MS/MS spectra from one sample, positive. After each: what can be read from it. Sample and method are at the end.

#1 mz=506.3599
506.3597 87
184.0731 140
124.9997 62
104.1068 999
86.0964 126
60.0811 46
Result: Probably LPC O-18:2, C26H52NO6P, as [M+H]+. Estimated probability 0.78. Observed at 6.2 min.
Annotated peaks: 60.0811 C3H10N+; 86.0964 C5H12N+; 104.1068 C5H14NO+; 124.9997 C2H6O4P+; 184.0731 C5H15NO4P+; 506.3597 C26H53NO6P+ (precursor)

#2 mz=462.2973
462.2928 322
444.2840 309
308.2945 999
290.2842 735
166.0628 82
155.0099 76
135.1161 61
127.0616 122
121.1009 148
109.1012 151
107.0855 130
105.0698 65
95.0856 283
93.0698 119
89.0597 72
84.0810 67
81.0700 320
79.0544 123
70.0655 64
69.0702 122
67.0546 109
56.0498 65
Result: Probably LPE O-18:3, C23H44NO6P, as [M+H]+. Estimated probability 0.82. Observed at 6.2 min.
Annotated peaks: 56.0498 C3H6N+; 67.0546 C5H7+; 69.0702 C5H9+; 70.0655 C4H8N+; 79.0544 C6H7+; 81.0700 C6H9+; 84.0810 C5H10N+; 93.0698 C7H9+; 95.0856 C7H11+; 105.0698 C8H9+; 107.0855 C8H11+; 109.1012 C8H13+; 135.1161 C10H15+; 155.0099 C3H8O5P+; 166.0628 C5H13NO3P+; 290.2842 C20H36N+; 308.2945 C20H38NO+; 462.2928 C23H45NO6P+ (precursor)

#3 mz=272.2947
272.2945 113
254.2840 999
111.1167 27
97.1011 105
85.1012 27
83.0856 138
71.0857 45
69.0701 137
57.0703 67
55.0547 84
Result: Tentatively the lipid SPB 17:0;O (C17H37NO, [M+H]+). Estimated probability 0.80. Observed at 6.3 min.
Annotated peaks: 55.0547 C4H7+; 57.0703 C4H9+; 69.0701 C5H9+; 71.0857 C5H11+; 83.0856 C6H11+; 97.1011 C7H13+; 254.2840 C17H36N+ loss of H2O; 272.2945 C17H38NO+ (precursor)

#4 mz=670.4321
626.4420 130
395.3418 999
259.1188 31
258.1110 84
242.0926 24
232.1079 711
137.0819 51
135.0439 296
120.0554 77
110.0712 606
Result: Losses from the precursor: CO2 to 626.4420. Small ions: 137.0819 C6H9N4+, 120.0554 C6H6N3+, 110.0712 C5H8N3+. Candidate ion formulas, none certain: C40H56N5O4+, score 0.18. Observed at 6.3 min.

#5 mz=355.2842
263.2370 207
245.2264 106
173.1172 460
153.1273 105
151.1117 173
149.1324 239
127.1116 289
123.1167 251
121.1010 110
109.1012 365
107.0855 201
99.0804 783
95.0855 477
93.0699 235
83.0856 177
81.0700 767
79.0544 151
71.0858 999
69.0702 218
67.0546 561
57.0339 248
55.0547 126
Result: Tentatively the lipid MG 18:2 (C21H38O4, [M+H]+). Estimated probability 0.57. Observed at 6.3 min.
Annotated peaks: 55.0547 C4H7+; 57.0339 C3H5O+; 67.0546 C5H7+; 69.0702 C5H9+; 71.0858 C5H11+; 79.0544 C6H7+; 81.0700 C6H9+; 83.0856 C6H11+; 93.0699 C7H9+; 95.0855 C7H11+; 99.0804 C6H11O+; 107.0855 C8H11+; 109.1012 C8H13+; 123.1167 C9H15+; 127.1116 C8H15O+; 149.1324 C11H17+; 151.1117 C10H15O+; 153.1273 C10H17O+; 173.1172 C9H17O3+; 245.2264 C18H29+; 263.2370 C18H31O+ loss of C3H8O3

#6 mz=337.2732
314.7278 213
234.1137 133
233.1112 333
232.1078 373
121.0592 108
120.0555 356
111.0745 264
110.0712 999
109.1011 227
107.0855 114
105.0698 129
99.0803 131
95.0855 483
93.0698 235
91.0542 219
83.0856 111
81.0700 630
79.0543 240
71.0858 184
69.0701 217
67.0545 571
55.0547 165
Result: The ion is C21H37O3+. Estimated probability 0.94. Observed at 6.3 min.
Annotated peaks: 55.0547 C4H7+; 67.0545 C5H7+; 69.0701 C5H9+; 71.0858 C5H11+; 79.0543 C6H7+; 81.0700 C6H9+; 83.0856 C6H11+; 91.0542 C7H7+; 93.0698 C7H9+; 95.0855 C7H11+; 99.0803 C6H11O+; 105.0698 C8H9+; 107.0855 C8H11+; 109.1011 C8H13+

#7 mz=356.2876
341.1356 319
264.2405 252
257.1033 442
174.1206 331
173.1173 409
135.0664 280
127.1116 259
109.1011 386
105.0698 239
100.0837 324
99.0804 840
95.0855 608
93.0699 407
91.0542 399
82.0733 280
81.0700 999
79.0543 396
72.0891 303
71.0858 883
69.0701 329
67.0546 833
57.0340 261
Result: Tentatively the lipid MG 18:2 (C21H38O4, [M+H]+). The selected precursor is its M+1 isotope peak. Estimated probability 0.52. Observed at 6.3 min.

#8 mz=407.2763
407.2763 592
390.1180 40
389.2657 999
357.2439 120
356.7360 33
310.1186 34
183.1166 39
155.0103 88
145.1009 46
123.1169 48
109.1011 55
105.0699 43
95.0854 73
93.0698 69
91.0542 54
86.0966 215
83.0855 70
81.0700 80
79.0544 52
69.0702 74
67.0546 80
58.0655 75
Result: Losses from the precursor: H2O to 389.2657. Small ions: 109.1011 C8H13+, 95.0854 C7H11+, 93.0698 C7H9+, 91.0542 C7H7+, 86.0966 C5H12N+, 83.0855 C6H11+, 81.0700 C6H9+, 79.0544 C6H7+, 69.0702 C5H9+, 67.0546 C5H7+, 58.0655 C3H8N+. Observed at 6.4 min.

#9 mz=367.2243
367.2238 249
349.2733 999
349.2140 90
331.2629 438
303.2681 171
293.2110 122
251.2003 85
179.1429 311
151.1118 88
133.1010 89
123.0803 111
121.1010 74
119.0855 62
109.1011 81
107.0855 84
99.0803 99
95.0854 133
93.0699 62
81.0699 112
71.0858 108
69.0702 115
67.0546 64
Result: Best ion formula, uncertain: C22H32NaO3+. This ion alone may not settle the call. Observed at 6.4 min.

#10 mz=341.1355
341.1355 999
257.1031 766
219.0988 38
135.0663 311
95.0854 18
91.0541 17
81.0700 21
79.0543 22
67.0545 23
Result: Ion C16H17N6O3+, likely [M+H]+ of C16H16N6O3; structure open. Estimated probability 0.73. Observed at 6.4 min.
Annotated peaks: 135.0663 C6H7N4+; 219.0988 C9H11N6O+; 257.1031 C13H13N4O2+ loss of C3H4N2O; 341.1355 C16H17N6O3+ (precursor)
Structure candidates for C16H16N6O3 [M+H]+, most likely first: clathridimine, CN1C(=N)NC(=Nc2nc(Cc3ccc4c(c3)OCO4)cn2C)C1=O 0.13; Cc1noc(CNc2ncc(Cc3ccc4c(c3)OCO4)c(N)n2)n1 (in silico) 0.05; something else 0.82

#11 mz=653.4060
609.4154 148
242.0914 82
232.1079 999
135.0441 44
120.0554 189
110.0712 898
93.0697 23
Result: Losses from the precursor: CO2 to 609.4154. Small ions: 120.0554 C6H6N3+, 110.0712 C5H8N3+. Candidate ion formulas, none certain: C40H53N4O4+, score 0.10. Observed at 6.5 min.

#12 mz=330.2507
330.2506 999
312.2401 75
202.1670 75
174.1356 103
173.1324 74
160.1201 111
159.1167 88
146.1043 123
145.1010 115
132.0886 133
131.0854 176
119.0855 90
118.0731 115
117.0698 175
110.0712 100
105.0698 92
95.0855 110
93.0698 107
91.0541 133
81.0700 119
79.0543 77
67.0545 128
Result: Tentatively the lipid FA 22:5;O (C22H34O3, [M+H-H2O]+). The selected precursor is its M+1 isotope peak. Estimated probability 0.69. Observed at 6.5 min.

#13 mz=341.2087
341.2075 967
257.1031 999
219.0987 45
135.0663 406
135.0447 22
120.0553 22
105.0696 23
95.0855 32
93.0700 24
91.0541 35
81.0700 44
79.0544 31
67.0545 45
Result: The ion is C20H30NaO3+. This ion alone may not settle the call. Observed at 6.5 min.

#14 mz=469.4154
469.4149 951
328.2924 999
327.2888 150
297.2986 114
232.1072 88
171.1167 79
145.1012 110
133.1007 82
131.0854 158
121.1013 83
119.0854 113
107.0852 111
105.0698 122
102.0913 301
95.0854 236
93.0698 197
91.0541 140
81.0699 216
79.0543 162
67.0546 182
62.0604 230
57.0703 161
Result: Small ions: 171.1167 C13H15+, 145.1012 C11H13+, 133.1007 C10H13+, 131.0854 C10H11+, 119.0854 C9H11+, 107.0852 C8H11+, 105.0698 C8H9+, 102.0913 C5H12NO+, 95.0854 C7H11+, 93.0698 C7H9+, 91.0541 C7H7+, 81.0699 C6H9+, 79.0543 C6H7+, 67.0546 C5H7+, 62.0604 C2H8NO+. Observed at 6.5 min.

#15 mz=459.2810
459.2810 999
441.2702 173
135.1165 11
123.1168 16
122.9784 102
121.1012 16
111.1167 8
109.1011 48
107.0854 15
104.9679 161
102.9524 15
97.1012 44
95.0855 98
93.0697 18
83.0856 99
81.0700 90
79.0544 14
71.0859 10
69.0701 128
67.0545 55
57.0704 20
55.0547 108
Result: Losses from the precursor: H2O to 441.2702. Small ions: 135.1165 C10H15+, 123.1168 C9H15+, 109.1011 C8H13+, 107.0854 C8H11+, 97.1012 C7H13+, 95.0855 C7H11+, 93.0697 C7H9+, 83.0856 C6H11+, 81.0700 C6H9+, 79.0544 C6H7+, 71.0859 C5H11+, 69.0701 C5H9+, 67.0545 C5H7+. Observed at 6.5 min.

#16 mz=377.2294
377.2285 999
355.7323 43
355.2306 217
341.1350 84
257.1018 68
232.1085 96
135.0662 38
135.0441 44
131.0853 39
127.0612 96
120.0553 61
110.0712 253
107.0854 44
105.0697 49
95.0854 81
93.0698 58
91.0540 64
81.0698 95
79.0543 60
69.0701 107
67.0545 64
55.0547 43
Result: Ion C20H34NaO5+, likely [M+Na]+ of C20H34O5; structure open. This scan alone may not settle the call. Estimated probability 0.87. Observed at 6.5 min.
Annotated peaks: 55.0547 C4H7+; 67.0545 C5H7+; 69.0701 C5H9+; 79.0543 C6H7+; 81.0698 C6H9+; 91.0540 C7H7+; 93.0698 C7H9+; 95.0854 C7H11+; 105.0697 C8H9+; 107.0854 C8H11+; 131.0853 C10H11+; 135.0441 C8H7O2+; 377.2285 C20H34NaO5+ (precursor)

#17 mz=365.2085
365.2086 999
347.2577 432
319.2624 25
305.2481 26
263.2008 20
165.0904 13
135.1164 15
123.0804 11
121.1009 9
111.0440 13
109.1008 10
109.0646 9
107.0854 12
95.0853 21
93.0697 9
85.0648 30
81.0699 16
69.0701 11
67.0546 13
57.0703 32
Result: Best ion formula, uncertain: C22H30NaO3+. This ion alone may not settle the call. Observed at 6.6 min.

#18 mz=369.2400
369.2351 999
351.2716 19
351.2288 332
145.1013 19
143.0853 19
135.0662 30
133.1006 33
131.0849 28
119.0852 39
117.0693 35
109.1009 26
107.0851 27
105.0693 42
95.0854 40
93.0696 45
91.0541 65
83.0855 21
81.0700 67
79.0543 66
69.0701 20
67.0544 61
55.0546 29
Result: Losses from the precursor: H2O to 351.2288. Candidate ion formulas, none certain: C20H29N6O+, score 0.68; C17H38O6P+, score 0.14; C22H34NaO3+, score 0.13. The first would be C20H28N6O as [M+H]+. Assuming C20H29N6O+: peaks explained: 351.2288 C20H27N6+, 145.1013 C11H13+, 143.0853 C11H11+, 135.0662 C6H7N4+, 133.1006 C10H13+, 131.0849 C10H11+, 119.0852 C9H11+, 117.0693 C9H9+, 109.1009 C8H13+, 107.0851 C8H11+, 105.0693 C8H9+, 95.0854 C7H11+, 93.0696 C7H9+, 91.0541 C7H7+, 83.0855 C6H11+, 81.0700 C6H9+, 79.0543 C6H7+, 69.0701 C5H9+, 67.0544 C5H7+, 55.0546 C4H7+. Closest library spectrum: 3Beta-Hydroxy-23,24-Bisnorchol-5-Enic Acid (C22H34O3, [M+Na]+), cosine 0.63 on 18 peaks; too weak to name it. Observed at 6.6 min.

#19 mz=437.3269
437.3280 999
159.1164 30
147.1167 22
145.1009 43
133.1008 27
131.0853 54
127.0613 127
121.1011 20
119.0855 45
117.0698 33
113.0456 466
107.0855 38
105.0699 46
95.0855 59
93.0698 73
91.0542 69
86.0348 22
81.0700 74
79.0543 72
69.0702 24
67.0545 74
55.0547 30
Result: Best ion formula, uncertain: C26H45O5+. This ion alone may not settle the call. Observed at 6.6 min.

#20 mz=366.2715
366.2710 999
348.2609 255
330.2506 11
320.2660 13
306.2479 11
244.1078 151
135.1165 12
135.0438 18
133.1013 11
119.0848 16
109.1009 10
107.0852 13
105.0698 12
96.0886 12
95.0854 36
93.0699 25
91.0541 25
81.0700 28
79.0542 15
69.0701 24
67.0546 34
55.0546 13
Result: The ion is C22H37O4+. The selected precursor is its M+1 isotope peak. Observed at 6.6 min.

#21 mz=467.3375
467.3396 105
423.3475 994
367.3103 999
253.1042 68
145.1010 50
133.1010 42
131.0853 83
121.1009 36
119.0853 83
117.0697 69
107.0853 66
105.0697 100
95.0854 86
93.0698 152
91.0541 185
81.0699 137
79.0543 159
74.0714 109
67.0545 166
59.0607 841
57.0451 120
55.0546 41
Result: Losses from the precursor: CO2 to 423.3475. Candidate ion formulas, none certain: C28H43N4O2+, score 0.51. The first would be C28H42N4O2 as [M+H]+. Assuming C28H43N4O2+: fragments: 423.3475 C27H43N4+, 367.3103 C25H39N2+, 145.1010 C11H13+, 133.1010 C10H13+, 131.0853 C10H11+, 119.0853 C9H11+, 117.0697 C9H9+, 107.0853 C8H11+, 105.0697 C8H9+, 95.0854 C7H11+, 93.0698 C7H9+, 91.0541 C7H7+, 81.0699 C6H9+, 79.0543 C6H7+, 67.0545 C5H7+, 59.0607 C2H7N2+, 57.0451 C2H5N2+, 55.0546 C4H7+. Observed at 6.7 min.

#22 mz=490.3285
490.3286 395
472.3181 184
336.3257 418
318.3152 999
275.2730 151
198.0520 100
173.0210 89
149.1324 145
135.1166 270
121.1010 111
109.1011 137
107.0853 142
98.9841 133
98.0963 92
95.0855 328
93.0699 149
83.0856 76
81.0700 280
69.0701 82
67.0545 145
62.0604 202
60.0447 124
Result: Ion C25H49NO6P+, likely [M+H]+ of C25H48NO6P; structure open. Likely class: Glycerophospholipids. Estimated probability 0.89. Observed at 6.7 min.
Annotated peaks: 60.0447 C2H6NO+; 62.0604 C2H8NO+; 67.0545 C5H7+; 69.0701 C5H9+; 81.0700 C6H9+; 83.0856 C6H11+; 93.0699 C7H9+; 95.0855 C7H11+; 98.0963 C6H12N+; 98.9841 H4O4P+; 107.0853 C8H11+; 109.1011 C8H13+; 135.1166 C10H15+; 149.1324 C11H17+; 173.0210 C3H10O6P+; 198.0520 C5H13NO5P+; 275.2730 C20H35+; 318.3152 C22H40N+; 336.3257 C22H42NO+; 472.3181 C25H47NO5P+ loss of H2O; 490.3286 C25H49NO6P+ (precursor)
Structure candidates for C25H48NO6P [M+H]+, most likely first: CCCCCC=CCC=CCC=CCCCCCCCNCCOP(=O)(O)OCC(O)CO (in silico) 0.06; something else 0.94

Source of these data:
Source given for the study: environmental samples
Instrument: Q Exactive
Preparation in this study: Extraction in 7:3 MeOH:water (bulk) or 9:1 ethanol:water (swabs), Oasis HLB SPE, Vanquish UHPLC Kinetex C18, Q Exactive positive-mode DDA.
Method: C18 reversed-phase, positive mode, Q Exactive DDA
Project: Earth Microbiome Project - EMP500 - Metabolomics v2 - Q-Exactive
